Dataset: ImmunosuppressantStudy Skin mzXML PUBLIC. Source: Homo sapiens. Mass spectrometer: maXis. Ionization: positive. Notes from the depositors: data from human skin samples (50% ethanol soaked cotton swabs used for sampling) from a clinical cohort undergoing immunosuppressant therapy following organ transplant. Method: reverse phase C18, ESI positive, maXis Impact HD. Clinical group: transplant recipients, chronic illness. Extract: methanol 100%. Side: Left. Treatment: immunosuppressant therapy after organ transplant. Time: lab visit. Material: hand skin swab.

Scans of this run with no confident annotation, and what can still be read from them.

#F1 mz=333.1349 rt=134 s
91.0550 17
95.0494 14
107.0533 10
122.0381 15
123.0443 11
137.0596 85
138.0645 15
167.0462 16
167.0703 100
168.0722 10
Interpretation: Best ion formula, uncertain: C18H21O6+.
Peak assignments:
91.0550 = C7H7+
95.0494 = C6H7O+
123.0443 = C7H7O2+
137.0596 = C8H9O2+ loss of C10H12O4
167.0703 = C9H11O3+ loss of C9H10O3

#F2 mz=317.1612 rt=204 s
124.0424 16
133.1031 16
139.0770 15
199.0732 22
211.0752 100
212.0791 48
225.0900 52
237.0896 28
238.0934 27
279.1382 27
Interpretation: No confident match or formula.

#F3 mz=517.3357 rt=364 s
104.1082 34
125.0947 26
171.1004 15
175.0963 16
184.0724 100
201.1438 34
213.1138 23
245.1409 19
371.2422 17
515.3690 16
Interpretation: No confident match or formula.

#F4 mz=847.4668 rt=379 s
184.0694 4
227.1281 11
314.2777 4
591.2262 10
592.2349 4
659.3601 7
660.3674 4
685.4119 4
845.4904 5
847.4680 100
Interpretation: Losses from the precursor: C6H10O5 to 685.4119.

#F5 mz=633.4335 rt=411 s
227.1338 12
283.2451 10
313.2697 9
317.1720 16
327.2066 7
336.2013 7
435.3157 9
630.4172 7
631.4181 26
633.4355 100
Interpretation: No confident match or formula.

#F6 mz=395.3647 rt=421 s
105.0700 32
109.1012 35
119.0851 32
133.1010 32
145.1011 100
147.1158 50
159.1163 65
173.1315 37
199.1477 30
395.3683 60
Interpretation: Best ion formula, uncertain: C29H47+. Likely class: Steroids and steroid derivatives.
Peak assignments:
105.0700 = C8H9+
109.1012 = C8H13+
119.0851 = C9H11+
133.1010 = C10H13+
145.1011 = C11H13+
159.1163 = C12H15+
173.1315 = C13H17+
199.1477 = C15H19+ loss of C14H28
395.3683 = C29H47+ (precursor)
Ranked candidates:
Ikshusterol, CCC(CCC(C)C1CCC2C3C(O)C=C4CC(O)CCC4(C)C3CCC12C)C(C)C as [M+H-2H2O]+: 19%
Stigmast-4-ene-3,6-diol, CCC(CCC(C)C1CCC2C3CC(O)C4=CC(O)CCC4(C)C3CCC12C)C(C)C as [M+H-2H2O]+: 4%
CCC(CCC(C)C1CCC2C3C=CC4=CC=CCC4(C)C3CCC12C)C(C)C as [M+H]+: 4%
not listed: 73%

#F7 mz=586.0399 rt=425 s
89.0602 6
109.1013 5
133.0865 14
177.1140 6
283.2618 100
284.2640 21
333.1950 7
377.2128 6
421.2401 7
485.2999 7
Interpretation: Fragments with one fitting formula: 133.0865 C6H13O3+, 89.0602 C4H9O2+.

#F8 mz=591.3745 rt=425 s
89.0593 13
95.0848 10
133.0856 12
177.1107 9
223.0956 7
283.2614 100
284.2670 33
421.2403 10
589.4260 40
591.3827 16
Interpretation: Fragments with one fitting formula: 95.0848 C7H11+, 89.0593 C4H9O2+.

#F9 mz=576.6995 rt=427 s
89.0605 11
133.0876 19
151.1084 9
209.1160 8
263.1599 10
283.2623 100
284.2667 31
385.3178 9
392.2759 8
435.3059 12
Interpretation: Fragments with one fitting formula: 89.0605 C4H9O2+.

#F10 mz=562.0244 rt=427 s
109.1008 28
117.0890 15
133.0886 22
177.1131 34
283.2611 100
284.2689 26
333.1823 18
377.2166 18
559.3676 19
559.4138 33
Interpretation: Fragments with one fitting formula: 109.1008 C8H13+.

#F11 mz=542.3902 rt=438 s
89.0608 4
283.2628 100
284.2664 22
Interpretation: Best ion formula, uncertain: C26H56NO10+. This spectrum alone may not be enough to confirm it.
Peak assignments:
89.0608 = C4H9O2+

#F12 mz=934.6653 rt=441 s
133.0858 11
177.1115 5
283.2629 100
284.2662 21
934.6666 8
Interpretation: [M+NH4]+ of C46H92O17; a weak lead is CCCCCCCCCCCCCCCC(=O)OCCOCCOCCOCCOCCOCCOCCOCCOCCOCCOCCOCCOCCOCCOCCO or something close to it. Likely class: Fatty Acyls.
Peak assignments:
133.0858 = C6H13O3+
177.1115 = C8H17O4+
934.6666 = C46H96NO17+ (precursor)
Ranked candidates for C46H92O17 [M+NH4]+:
CCCCCCCCCCCCCCCC(=O)OCCOCCOCCOCCOCCOCCOCCOCCOCCOCCOCCOCCOCCOCCOCCO: 69%
not listed: 31%

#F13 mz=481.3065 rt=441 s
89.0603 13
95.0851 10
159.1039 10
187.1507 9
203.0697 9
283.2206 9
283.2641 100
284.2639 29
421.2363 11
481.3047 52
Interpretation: Fragments with one fitting formula: 95.0851 C7H11+, 89.0603 C4H9O2+.

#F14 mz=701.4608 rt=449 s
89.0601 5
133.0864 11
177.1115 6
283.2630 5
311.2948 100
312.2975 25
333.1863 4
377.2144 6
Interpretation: Fragments with one fitting formula: 133.0864 C6H13O3+, 89.0601 C4H9O2+.

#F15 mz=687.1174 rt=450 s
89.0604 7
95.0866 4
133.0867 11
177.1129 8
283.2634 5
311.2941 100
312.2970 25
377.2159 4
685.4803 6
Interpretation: Fragments with one fitting formula: 133.0867 C6H13O3+, 89.0604 C4H9O2+.
